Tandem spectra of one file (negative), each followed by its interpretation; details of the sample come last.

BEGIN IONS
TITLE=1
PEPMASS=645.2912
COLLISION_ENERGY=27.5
85.029 61 C4H5O2-
93.035 25
133.029 30
135.045 92 C8H7O2-
161.024 112 C9H5O3-
179.035 45 C9H7O4-
191.056 999 C7H11O6-
192.059 32
309.207 35
353.087 144 C16H17O9-
483.260 20
645.290 41 precursor
END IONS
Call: Tentative composition C34H45O12-.

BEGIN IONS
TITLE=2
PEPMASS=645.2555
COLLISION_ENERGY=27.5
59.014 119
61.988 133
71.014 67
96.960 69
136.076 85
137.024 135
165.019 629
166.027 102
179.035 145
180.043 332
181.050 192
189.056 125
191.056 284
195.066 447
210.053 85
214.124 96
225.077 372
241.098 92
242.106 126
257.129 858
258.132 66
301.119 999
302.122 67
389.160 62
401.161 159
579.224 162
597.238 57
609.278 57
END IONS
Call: By mass alone: 71.014 C3H3O2-, 59.014 C2H3O2-. Formula: undetermined. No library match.

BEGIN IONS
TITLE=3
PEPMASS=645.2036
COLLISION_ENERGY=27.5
59.014 175 C2H3O2-
67.019 25
69.035 540 C4H5O-
71.014 31
85.029 22
95.050 97 C6H7O-
96.960 116
97.029 999 C5H5O2-
98.033 21
101.024 27
105.035 35
121.030 55 C7H5O2-
123.045 446 C7H7O2-
149.061 24
161.024 28
165.056 55 C9H9O3-
167.071 313 C9H11O3-
169.014 20
183.066 151 C9H11O4-
191.056 47 C7H11O6-
199.097 25
269.102 21
385.113 41
401.145 134 C18H25O10-
END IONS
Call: C28H37O17-; most likely C27H36O15 as [M+HCOO]-. No structure assigned.

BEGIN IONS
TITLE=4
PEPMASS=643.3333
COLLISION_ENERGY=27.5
59.014 34
71.014 33
83.050 41 C5H7O-
89.024 22
101.024 31
163.113 36
165.129 23
169.123 68 C10H17O2-
191.056 20
197.118 999 C11H17O3-
198.121 42
209.118 909 C12H17O3-
210.122 44
227.129 130 C12H19O4-
235.082 26
253.093 91 C9H17O8-
433.207 28
END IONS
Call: C32H51O13-; most likely C32H52O13 as [M-H]-. No structure assigned.

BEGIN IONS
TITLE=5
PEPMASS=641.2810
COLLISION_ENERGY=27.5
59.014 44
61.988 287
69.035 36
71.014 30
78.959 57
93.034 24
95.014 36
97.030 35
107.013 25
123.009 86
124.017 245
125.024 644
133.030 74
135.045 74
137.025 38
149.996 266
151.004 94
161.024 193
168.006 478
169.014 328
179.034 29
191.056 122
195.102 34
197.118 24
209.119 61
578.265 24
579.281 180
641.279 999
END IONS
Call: By mass alone: 125.024 C6H5O3-, 97.030 C5H5O2-, 95.014 C5H3O2-, 69.035 C4H5O-, 59.014 C2H3O2-. Formula: undetermined. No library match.

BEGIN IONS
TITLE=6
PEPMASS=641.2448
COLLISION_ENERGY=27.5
59.014 620 C2H3O2-
61.988 23
151.004 22
151.040 39
161.024 34
176.047 23
179.035 359 C9H7O4-
191.056 37
194.058 385 C10H10O4-•
209.082 999 C11H13O4-
210.085 55
301.035 35
419.171 71 C22H27O8-
END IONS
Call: C30H41O15-; most likely C28H38O13 as [M+CH3COO]-. No structure assigned.
Chance of each structure for C28H38O13 [M+CH3COO]-: 0.22 COc1cc(C=CCO)cc(OC)c1OC(C)C(O)c1cc(OC)c(OC2OC(CO)C(O)C(O)C2O)c(OC)c1 | 0.09 COc1cc(C=CCO)cc(OC)c1OC(CO)Cc1cc(OC)c(OC2OC(CO)C(O)C(O)C2O)c(OC)c1 (in silico) | 0.69 something else

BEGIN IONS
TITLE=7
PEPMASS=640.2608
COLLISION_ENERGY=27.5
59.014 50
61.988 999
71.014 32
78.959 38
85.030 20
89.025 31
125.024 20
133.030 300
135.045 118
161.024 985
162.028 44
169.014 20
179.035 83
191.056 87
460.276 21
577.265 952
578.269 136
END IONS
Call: Tentative formulas, best first: C34H44NO7P2- (97% of fragment height). Assuming C34H44NO7P2-: fragment formulas: 179.035 C9H7O4-, 161.024 C9H5O3-, 135.045 C8H7O2-, 133.030 C8H5O2-, 59.014 C2H3O2-. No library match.

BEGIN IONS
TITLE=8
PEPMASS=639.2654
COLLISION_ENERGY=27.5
59.014 999 C2H3O2-
61.988 22
209.118 26
417.191 103 C23H29O7-
END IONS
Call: Tentative composition C31H43O14-.

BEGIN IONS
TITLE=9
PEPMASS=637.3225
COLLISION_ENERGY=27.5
59.014 123 C2H3O2-
61.988 34
65.040 32
71.014 144 C3H3O2-
73.029 30
85.030 43 C4H5O2-
87.009 35
89.024 64 C3H5O3-
101.024 88 C4H5O3-
113.025 42 C5H5O3-
125.097 91 C8H13O-
185.118 31
187.149 39
191.056 29
209.118 124 C12H17O3-
211.134 25
213.128 54 C15H17O-
231.139 114 C15H19O2-
235.082 28
249.149 24
339.231 24
373.238 29
383.222 145 C24H31O4-
401.233 195 C24H33O5-
419.245 58 C24H35O6-
619.312 999 C33H47O11- (H2O lost)
620.315 134
637.321 303 precursor
END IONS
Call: Tentative composition C33H49O12-.

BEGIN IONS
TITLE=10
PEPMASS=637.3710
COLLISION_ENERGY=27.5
61.988 22
78.959 999 O3P-
96.970 91 H2O4P-
152.996 490 C3H6O5P-
201.113 143 C10H17O4-
209.118 199 C12H17O3-
227.129 31
255.233 774 C16H31O2-
256.237 60
291.197 41 C18H27O3-
309.207 90 C18H29O4-
363.122 69 C15H24O8P-
381.132 63 C15H26O9P-
391.226 156 C19H36O6P-
409.236 91 C19H38O7P-
593.345 46 C29H54O10P- (C2H4O lost)
619.361 288 C31H56O10P- (H2O lost)
620.363 38
637.372 464 precursor
END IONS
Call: A weak lead: PA 28:1;O3, C31H59O11P, [M-H]-.

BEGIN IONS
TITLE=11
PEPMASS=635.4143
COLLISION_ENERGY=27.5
59.014 142 C2H3O2-
71.014 173 C3H3O2-
78.959 471
89.024 232 C3H5O3-
96.970 33
101.024 72 C4H5O3-
113.024 47 C5H5O3-
119.035 31
152.996 215
161.045 22
171.102 46
179.056 116 C6H11O6-
225.113 49 C12H17O4-
255.233 293 C16H31O2-
256.236 21
291.196 38
309.207 104 C18H29O4-
343.249 36
379.116 29
391.224 68
409.237 49
455.353 999 C30H47O3-
456.356 118
617.345 25
END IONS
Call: Tentative composition C36H59O9-.

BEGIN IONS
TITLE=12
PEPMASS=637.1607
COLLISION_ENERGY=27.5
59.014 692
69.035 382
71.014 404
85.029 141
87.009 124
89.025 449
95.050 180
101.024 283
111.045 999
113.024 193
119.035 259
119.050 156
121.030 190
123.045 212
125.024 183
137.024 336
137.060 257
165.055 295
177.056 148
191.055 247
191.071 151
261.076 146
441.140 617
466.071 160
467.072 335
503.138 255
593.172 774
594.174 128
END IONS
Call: Precursor loses CO2 to 593.172. By mass alone: 123.045 C7H7O2-, 113.024 C5H5O3-, 111.045 C6H7O2-, 101.024 C4H5O3-, 95.050 C6H7O-, 89.025 C3H5O3-, 87.009 C3H3O3-, 85.029 C4H5O2-, 71.014 C3H3O2-, 69.035 C4H5O-, 59.014 C2H3O2-. Formula: undetermined. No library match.

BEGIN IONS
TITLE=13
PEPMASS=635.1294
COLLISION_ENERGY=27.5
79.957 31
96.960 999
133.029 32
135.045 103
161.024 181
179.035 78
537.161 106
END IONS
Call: Reads as inorganic or metal-containing ion.

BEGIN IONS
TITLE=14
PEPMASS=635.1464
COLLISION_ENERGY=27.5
59.014 50 C2H3O2-
69.035 140 C4H5O-
85.030 79 C4H5O2-
125.024 122 C6H5O3-
169.014 160 C7H5O5-
173.009 69 C6H5O6-
173.045 62 C7H9O5-
175.025 165 C6H7O6-
191.056 681 C7H11O6-
195.015 114 C5H7O8-
201.004 158 C7H5O7-
205.035 63 C7H9O7-
217.035 99 C8H9O7-
219.015 527 C7H7O8-
231.035 90
253.035 68 C11H9O7-
283.067 249 C9H15O10-
289.021 156 C10H9O10-
309.083 359 C11H17O10-
313.055 66
331.033 87 C12H11O11-
375.057 652 C14H15O12-
376.060 58
393.067 258 C14H17O13-
397.099 162 C14H21O13-
465.067 167
559.130 999 C23H27O16- (C2H4O3 lost)
560.132 164
END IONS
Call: Tentative composition C25H31O19-.

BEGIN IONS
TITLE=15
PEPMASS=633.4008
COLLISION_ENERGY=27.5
71.014 25
83.050 37
117.035 187 C8H5O-
119.050 64 C8H7O-
125.097 65 C8H13O-
127.077 78 C7H11O2-
141.056 26
145.029 606 C9H5O2-
153.092 92 C9H13O2-
163.040 47 C9H7O3-
163.113 56 C11H15O-
171.103 118 C9H15O3-
178.100 27
185.118 102 C10H17O3-
191.144 44 C13H19O-
197.118 117 C11H17O3-
207.103 26
209.118 458 C12H17O3-
238.121 38
245.191 113 C17H25O-
289.181 409 C18H25O3-
290.184 29
307.191 999 C18H27O4-
308.195 75
325.202 644 C18H29O5-
326.206 42
471.347 78 C30H47O4-
615.386 34
END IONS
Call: Tentative composition C36H57O9-.

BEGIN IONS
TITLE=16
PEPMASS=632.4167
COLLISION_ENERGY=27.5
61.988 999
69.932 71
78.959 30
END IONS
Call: Tentative composition C36H58NO8-.

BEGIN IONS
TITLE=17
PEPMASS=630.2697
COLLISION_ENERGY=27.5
58.030 55 C2H4NO-
61.988 44
74.025 115 C2H4NO2-
86.025 41 C3H4NO2-
87.056 27
99.056 104 C4H7N2O-
127.052 20
128.035 290 C5H6NO3-
135.056 32
141.067 28
143.046 436 C5H7N2O3-
146.046 34
153.067 30
160.007 113 C5H6NO3S-
167.046 27
177.034 38
179.046 80 C8H7N2O3-
191.056 54 C7H11O6-
210.088 83 C9H12N3O3-
254.078 104
272.089 156 C10H14N3O6-
288.065 72 C10H14N3O5S-
306.076 999 C10H16N3O6S-
307.079 57
END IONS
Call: C28H44N3O11S-; most likely C28H45N3O11S as [M-H]-. No structure assigned.

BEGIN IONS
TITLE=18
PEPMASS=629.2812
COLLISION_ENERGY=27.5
69.035 213 C4H5O-
89.024 24
95.050 28
97.029 999 C5H5O2-
98.033 26
105.035 27
121.030 46 C7H5O2-
123.045 468 C7H7O2-
149.061 33
167.071 324 C9H11O3-
179.056 26
191.056 30
199.097 45 C10H15O4-
END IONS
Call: Tentative composition C30H45O14-.

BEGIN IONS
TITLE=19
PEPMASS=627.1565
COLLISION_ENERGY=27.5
60.993 184 CHO3-
69.034 29
88.988 999 C2HO4-
133.030 74 C8H5O2-
135.045 188 C8H7O2-
151.004 41
161.024 416 C9H5O3-
178.999 28
179.035 168 C9H7O4-
191.055 21
285.039 20
314.044 30
331.118 22
346.034 26
375.130 66 C16H23O10-
437.086 78
537.161 200 C25H29O13- (C2H2O4 lost)
538.164 25
END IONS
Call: C27H31O17-; most likely C27H32O17 as [M-H]-. No structure assigned.

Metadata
Organism listed for the study: Nyssa sinensis
Mass spectrometer: Q Exactive
Project: Reference metabolome of Nyssa sinensis, several tissues, redundant spectra removed
